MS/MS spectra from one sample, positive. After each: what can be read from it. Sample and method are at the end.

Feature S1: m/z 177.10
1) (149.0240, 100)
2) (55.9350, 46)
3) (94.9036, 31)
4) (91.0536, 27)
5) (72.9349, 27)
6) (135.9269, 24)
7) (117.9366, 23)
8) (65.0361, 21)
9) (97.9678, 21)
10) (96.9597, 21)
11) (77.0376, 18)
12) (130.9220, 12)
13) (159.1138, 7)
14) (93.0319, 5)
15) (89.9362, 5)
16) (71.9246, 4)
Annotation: Reads as inorganic or metal-containing ion. A better scan would help confirm this. Retention time: 7.8 min.

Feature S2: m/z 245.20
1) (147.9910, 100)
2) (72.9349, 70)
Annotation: Reads as inorganic or metal-containing ion. A better scan would help confirm this. Retention time: 7.8 min.

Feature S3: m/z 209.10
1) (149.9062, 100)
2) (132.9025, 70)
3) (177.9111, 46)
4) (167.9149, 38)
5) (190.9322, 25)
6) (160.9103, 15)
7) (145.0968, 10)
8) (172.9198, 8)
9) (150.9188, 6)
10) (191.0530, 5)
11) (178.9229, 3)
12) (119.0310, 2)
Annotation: Reads as inorganic or metal-containing ion. Retention time: 7.8 min.

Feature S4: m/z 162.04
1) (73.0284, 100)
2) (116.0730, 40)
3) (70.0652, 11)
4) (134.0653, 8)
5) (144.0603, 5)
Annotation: By mass alone: 73.0284 C3H5O2+. Retention time: 7.8 min.

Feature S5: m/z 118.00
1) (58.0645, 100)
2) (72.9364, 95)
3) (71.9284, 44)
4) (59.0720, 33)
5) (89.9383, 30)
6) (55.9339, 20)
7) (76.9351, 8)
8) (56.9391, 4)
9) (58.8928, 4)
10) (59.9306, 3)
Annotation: Reads as inorganic or metal-containing ion. Retention time: 7.8 min.

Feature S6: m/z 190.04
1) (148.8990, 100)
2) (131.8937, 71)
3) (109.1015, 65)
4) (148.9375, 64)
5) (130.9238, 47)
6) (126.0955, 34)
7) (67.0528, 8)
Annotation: Reads as inorganic or metal-containing ion. A better scan would help confirm this. Retention time: 7.8 min.

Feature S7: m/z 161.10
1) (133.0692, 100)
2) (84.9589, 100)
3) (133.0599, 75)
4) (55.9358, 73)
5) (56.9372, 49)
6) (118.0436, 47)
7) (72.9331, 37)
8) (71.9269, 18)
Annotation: Reads as inorganic or metal-containing ion. A better scan would help confirm this. Retention time: 7.7 min.

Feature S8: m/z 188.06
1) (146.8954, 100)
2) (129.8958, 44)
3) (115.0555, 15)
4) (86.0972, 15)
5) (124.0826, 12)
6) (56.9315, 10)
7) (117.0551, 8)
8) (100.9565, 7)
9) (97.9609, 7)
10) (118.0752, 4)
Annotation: Reads as inorganic or metal-containing ion. A better scan would help confirm this. Retention time: 7.8 min.

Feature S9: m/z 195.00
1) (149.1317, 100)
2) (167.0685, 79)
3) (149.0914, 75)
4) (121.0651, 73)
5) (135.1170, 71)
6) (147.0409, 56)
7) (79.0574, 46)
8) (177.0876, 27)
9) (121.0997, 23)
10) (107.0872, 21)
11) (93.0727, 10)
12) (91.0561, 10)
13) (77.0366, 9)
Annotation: No annotation. Retention time: 7.8 min.

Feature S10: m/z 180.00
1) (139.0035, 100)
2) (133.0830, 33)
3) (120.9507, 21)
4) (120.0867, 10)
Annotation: Reads as inorganic or metal-containing ion. A better scan would help confirm this. Retention time: 7.8 min.

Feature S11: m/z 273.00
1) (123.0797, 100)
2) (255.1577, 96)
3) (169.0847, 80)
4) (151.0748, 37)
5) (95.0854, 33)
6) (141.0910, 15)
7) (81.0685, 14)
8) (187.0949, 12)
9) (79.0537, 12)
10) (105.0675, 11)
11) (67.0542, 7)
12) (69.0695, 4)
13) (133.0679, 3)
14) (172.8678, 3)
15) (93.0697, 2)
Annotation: By mass alone: 67.0542 C5H7+. Retention time: 7.8 min.

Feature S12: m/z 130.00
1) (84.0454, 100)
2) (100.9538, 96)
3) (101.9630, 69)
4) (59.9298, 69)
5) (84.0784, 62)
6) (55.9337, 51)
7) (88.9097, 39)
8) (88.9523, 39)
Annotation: Reads as inorganic or metal-containing ion. A better scan would help confirm this. Retention time: 7.8 min.

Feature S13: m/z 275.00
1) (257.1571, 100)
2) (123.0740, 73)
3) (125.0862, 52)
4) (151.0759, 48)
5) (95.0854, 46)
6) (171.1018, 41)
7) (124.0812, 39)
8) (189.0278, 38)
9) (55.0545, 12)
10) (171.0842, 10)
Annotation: By mass alone: 55.0545 C4H7+. Retention time: 7.8 min.

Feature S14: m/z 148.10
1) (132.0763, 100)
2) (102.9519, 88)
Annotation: Reads as inorganic or metal-containing ion. A better scan would help confirm this. Retention time: 7.8 min.

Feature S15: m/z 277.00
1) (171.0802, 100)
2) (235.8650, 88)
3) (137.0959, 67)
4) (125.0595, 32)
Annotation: Reads as inorganic or metal-containing ion. A better scan would help confirm this. Retention time: 7.8 min.

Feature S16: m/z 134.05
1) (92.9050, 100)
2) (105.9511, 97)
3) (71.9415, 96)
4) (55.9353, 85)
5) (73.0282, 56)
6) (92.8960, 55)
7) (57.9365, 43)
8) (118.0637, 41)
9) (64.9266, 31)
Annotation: Reads as inorganic or metal-containing ion. A better scan would help confirm this. Retention time: 7.8 min.

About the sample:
Organism or sample type: Mus musculus
MS platform: ABI Sciex 5600 TripleTOF
Treatment: none (chow diet)
Genotype: wild type
Material: serum
Run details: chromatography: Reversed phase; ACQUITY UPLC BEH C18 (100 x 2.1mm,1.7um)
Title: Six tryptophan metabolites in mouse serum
